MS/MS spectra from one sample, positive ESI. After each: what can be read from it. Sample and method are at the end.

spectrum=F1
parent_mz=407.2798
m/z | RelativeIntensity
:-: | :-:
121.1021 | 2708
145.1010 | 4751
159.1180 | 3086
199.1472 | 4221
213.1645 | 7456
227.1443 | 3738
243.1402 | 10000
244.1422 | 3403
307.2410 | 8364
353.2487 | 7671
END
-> Ion formula C24H39O5+; adduct and structure open. This scan alone may not settle the call. RT = 4.5 min

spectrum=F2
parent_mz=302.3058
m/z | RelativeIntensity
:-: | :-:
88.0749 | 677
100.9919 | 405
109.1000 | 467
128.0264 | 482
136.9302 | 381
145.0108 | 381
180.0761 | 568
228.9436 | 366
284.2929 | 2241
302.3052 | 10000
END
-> Likely formula C18H39NO2 ([M+H]+, ion C18H40NO2+). RT = 5.1 min

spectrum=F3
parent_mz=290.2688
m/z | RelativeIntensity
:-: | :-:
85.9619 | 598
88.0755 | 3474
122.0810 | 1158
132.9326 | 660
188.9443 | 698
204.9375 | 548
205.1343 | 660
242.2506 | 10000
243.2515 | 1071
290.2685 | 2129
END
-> Ion formula C16H36NO3+; adduct and structure open. This scan alone may not settle the call. Some main peaks are unassigned, so the spectrum may be mixed. RT = 4.5 min

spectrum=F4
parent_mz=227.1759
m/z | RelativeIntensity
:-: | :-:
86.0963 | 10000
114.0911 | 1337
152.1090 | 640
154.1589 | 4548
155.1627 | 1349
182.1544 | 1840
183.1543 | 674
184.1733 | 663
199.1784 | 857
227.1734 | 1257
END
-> Likely formula C12H22N2O2 ([M+H]+, ion C12H23N2O2+). This scan alone may not settle the call. Estimated probability 0.71. RT = 3.2 min.
Peak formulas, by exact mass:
- 227.1734 C12H23N2O2+ precursor
- 182.1544 C11H20NO+ (CH3NO lost)
- 154.1589 C10H20N+ (C2H3NO2 lost)
- 114.0911 C6H12NO+ (C6H11NO lost)
- 86.0963 C5H12N+ (C7H11NO2 lost)

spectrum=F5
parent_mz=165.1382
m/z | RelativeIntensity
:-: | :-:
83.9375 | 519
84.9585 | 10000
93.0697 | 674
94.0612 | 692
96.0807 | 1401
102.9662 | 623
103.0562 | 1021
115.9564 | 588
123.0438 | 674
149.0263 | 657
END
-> By mass alone: 96.0807 C6H10N+, 93.0697 C7H9+. RT = 4.5 min

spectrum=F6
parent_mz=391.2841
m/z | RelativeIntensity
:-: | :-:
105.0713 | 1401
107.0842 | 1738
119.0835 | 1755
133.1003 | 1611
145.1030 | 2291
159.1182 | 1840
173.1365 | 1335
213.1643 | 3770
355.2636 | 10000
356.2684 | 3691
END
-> Ion formula C24H39O4+; adduct and structure open. This scan alone may not settle the call. RT = 4.8 min

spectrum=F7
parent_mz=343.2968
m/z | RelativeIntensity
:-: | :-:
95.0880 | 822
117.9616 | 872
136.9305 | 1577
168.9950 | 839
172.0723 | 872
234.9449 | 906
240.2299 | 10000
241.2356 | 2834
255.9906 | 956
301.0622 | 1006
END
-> Tentative composition C19H39N2O3+. This scan alone may not settle the call. RT = 4.6 min

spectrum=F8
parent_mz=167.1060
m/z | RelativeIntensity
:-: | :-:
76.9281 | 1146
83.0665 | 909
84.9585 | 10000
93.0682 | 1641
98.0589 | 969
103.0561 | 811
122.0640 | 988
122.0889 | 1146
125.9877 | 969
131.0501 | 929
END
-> Tentative composition C10H15O2+. This scan alone may not settle the call. Some main peaks are unassigned, so the spectrum may be mixed. RT = 4.5 min

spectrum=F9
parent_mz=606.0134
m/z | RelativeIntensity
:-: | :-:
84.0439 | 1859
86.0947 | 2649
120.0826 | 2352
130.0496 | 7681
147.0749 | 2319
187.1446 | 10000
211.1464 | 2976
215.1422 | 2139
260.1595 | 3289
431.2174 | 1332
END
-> By mass alone: 130.0496 C5H8NO3+, 84.0439 C4H6NO+. RT = 3.5 min

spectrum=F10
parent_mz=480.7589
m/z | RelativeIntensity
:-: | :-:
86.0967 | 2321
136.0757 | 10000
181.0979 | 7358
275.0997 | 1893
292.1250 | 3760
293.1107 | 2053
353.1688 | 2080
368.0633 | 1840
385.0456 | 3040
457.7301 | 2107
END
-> By mass alone: 136.0757 C8H10NO+, 86.0967 C5H12N+. RT = 3.4 min

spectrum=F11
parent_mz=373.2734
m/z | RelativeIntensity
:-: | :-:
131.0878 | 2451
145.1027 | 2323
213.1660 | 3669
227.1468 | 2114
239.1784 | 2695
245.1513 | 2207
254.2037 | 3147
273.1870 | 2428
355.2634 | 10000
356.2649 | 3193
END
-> Ion formula C24H37O3+; adduct and structure open. Some main peaks are unassigned, so the spectrum may be mixed. RT = 4.8 min

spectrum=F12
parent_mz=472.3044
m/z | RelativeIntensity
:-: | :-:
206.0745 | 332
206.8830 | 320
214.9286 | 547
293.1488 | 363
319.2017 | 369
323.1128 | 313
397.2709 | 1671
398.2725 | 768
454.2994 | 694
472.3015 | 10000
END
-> [M+Na]+ of C26H43NO5; a weak lead is glycodeoxycholic acid, CC(CCC(=O)NCC(=O)O)C1CCC2C3CCC4CC(O)CCC4(C)C3CC(O)C12C or something close to it. RT = 5.1 min

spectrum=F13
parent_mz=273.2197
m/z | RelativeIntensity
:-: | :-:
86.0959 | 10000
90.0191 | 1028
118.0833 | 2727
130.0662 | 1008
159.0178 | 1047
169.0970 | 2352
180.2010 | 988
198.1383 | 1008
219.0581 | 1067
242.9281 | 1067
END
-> Unassigned. RT = 3.0 min

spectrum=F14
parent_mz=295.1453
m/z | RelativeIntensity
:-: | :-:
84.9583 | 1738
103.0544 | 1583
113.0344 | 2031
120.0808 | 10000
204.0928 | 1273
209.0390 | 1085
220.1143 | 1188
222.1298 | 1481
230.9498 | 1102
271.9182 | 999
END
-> Likely formula C18H18N2O2 ([M+H]+, ion C18H19N2O2+). This scan alone may not settle the call. Estimated probability 0.75. RT = 3.5 min.
Peak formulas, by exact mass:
- 204.0928 C16H12+•
- 120.0808 C8H10N+ (C10H9NO2 lost)
- 113.0344 C4H5N2O2+ (C14H14 lost)
- 103.0544 C8H7+ (C10H12N2O2 lost)

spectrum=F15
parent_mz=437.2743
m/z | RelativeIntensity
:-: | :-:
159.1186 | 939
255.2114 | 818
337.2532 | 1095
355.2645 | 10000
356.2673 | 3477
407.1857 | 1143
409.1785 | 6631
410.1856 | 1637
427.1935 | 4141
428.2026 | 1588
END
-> Tentative composition C25H41O4S+. This scan alone may not settle the call. Some main peaks are unassigned, so the spectrum may be mixed. RT = 4.9 min

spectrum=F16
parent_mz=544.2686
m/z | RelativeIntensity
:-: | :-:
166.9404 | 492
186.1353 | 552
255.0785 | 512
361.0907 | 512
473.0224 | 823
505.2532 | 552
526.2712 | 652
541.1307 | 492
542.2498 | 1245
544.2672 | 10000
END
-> Tentative composition C31H39NNaO6+. This scan alone may not settle the call. RT = 4.8 min

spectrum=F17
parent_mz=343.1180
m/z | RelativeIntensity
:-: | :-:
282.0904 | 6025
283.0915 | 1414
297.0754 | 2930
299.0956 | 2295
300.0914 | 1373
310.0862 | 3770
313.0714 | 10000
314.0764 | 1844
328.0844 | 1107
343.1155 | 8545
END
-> Likely formula C19H18O6 ([M+H]+, ion C19H19O6+). RT = 5.0 min

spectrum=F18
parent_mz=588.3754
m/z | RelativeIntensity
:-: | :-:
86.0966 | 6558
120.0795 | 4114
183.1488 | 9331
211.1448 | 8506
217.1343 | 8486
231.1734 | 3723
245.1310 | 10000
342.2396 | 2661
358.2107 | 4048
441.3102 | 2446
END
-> Tentative composition C31H50N5O6+. Estimated probability 0.89. RT = 3.2 min.
Peak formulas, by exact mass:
- 441.3102 C27H41N2O3+ (C4H9N3O3 lost)
- 358.2107 C17H30N2O6+•
- 231.1734 C16H23O+
- 217.1343 C13H17N2O+
- 211.1448 C11H19N2O2+
- 183.1488 C10H19N2O+
- 86.0966 C5H12N+

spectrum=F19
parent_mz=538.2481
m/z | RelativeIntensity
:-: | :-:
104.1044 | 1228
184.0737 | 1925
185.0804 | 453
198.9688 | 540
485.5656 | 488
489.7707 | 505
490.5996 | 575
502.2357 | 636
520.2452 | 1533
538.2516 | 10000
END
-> Unassigned. RT = 4.8 min

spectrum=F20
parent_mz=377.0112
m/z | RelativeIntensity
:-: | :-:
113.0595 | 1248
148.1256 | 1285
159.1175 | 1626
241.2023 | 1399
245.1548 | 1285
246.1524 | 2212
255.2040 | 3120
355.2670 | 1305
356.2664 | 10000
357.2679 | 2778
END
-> By mass alone: 113.0595 C6H9O2+. RT = 5.0 min

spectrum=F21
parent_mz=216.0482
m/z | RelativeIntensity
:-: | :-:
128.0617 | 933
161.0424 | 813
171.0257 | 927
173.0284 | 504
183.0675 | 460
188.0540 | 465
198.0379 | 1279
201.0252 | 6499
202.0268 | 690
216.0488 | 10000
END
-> Ion formula C12H10NOS+; adduct and structure open. This scan alone may not settle the call. RT = 4.4 min

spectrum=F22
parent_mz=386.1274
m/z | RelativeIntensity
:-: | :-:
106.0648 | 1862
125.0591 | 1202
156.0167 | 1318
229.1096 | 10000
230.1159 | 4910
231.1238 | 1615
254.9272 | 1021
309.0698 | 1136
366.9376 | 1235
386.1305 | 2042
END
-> Likely formula C18H19N5O3S ([M+H]+, ion C18H20N5O3S+). This scan alone may not settle the call. Estimated probability 0.92. RT = 5.0 min.
Peak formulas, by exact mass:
- 386.1305 C18H20N5O3S+ precursor
- 309.0698 C17H13N2O2S+ (CH7N3O lost)
- 231.1238 C12H15N4O+ (C6H5NO2S lost)
- 229.1096 C14H15NO2+•
- 125.0591 C7H9O2+
- 106.0648 C7H8N+

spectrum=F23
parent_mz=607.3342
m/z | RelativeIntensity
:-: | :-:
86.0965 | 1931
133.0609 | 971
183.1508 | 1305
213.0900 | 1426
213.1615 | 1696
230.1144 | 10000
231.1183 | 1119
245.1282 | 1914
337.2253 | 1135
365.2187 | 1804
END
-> By mass alone: 86.0965 C5H12N+. RT = 3.1 min

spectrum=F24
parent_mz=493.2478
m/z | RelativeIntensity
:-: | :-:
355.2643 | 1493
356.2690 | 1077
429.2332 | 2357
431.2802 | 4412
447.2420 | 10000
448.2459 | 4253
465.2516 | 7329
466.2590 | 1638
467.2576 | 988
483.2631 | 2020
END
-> Precursor loses CO to 465.2516, CH2O2 to 447.2420. RT = 4.9 min

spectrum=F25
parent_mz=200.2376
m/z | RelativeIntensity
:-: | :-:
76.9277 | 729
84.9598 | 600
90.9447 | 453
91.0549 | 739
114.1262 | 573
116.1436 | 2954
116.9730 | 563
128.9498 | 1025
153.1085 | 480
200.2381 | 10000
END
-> Tentative composition C13H30N+. RT = 3.8 min

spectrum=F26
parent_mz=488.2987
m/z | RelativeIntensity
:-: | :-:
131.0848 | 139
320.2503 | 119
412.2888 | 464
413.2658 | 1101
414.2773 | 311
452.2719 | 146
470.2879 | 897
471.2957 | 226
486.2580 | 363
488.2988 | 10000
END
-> [M+Na]+ of C26H43NO6; probably glycocholic acid, CC(CCC(=O)NCC(=O)O)C1CCC2C3C(O)CC4CC(O)CCC4(C)C3CC(O)C12C or a near isomer. Estimated probability 0.76. RT = 4.2 min.
Peak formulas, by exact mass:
- 488.2988 C26H43NNaO6+ precursor
- 471.2957 C26H42NNaO5+•
- 470.2879 C26H41NNaO5+ (H2O lost)
- 414.2773 C26H38O4+•
- 413.2658 C24H38NaO4+ (C2H5NO2 lost)
- 320.2503 C24H32+•
- 131.0848 C10H11+

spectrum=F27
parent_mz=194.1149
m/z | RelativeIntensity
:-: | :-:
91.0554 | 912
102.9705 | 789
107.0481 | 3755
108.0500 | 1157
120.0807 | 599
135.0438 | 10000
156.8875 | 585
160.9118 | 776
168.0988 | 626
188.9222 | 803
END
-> By mass alone: 120.0807 C8H10N+. RT = 4.1 min

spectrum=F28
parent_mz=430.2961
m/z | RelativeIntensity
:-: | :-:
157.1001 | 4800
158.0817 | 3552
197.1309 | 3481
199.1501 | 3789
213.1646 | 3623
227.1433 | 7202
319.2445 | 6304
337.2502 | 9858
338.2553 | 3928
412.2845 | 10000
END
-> Ion formula C26H40NO4+; adduct and structure open. RT = 4.3 min

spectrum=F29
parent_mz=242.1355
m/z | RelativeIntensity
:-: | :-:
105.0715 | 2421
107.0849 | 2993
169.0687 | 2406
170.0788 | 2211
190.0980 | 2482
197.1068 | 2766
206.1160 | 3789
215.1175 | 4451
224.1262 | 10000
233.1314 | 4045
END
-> No annotation. RT = 4.9 min

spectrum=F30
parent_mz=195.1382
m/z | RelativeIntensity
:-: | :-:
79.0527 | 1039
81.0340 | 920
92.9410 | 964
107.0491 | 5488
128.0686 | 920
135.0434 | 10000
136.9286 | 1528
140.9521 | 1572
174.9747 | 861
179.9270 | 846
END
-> Tentative composition C12H19O2+. Some main peaks are unassigned, so the spectrum may be mixed. RT = 4.1 min

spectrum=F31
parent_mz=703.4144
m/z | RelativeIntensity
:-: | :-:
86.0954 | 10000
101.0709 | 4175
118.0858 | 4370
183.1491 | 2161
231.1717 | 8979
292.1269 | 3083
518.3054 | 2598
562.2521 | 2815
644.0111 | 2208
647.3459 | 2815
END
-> By mass alone: 118.0858 C5H12NO2+, 101.0709 C4H9N2O+. RT = 3.6 min

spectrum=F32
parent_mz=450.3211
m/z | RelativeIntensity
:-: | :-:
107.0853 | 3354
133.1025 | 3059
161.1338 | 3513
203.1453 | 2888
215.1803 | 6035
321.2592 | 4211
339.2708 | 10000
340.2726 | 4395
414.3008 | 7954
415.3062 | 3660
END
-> Ion formula C26H44NO5+; adduct and structure open. RT = 5.1 min

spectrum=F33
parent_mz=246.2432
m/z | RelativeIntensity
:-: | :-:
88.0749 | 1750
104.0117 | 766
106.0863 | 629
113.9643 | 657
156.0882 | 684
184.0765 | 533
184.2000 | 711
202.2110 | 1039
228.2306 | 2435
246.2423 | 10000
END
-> Tentative composition C14H32NO2+. RT = 3.7 min

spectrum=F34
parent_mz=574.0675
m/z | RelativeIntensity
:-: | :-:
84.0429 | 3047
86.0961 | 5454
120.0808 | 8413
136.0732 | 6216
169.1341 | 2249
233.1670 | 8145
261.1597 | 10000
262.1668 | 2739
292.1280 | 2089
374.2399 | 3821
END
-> By mass alone: 169.1341 C9H17N2O+, 120.0808 C8H10N+, 86.0961 C5H12N+. RT = 3.8 min

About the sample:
Source given for the study: multiple bacteria species
Acquired on: maXis
Material: bacterial culture
Strain: Fusobacterium sp. CM21
Medium: fecal culture medium with bile salts
Extract: methanol
Time: 72 h anaerobic incubation
Method: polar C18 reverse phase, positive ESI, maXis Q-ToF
Data set: Human-associated bacteria cultured with bile acids
Tags: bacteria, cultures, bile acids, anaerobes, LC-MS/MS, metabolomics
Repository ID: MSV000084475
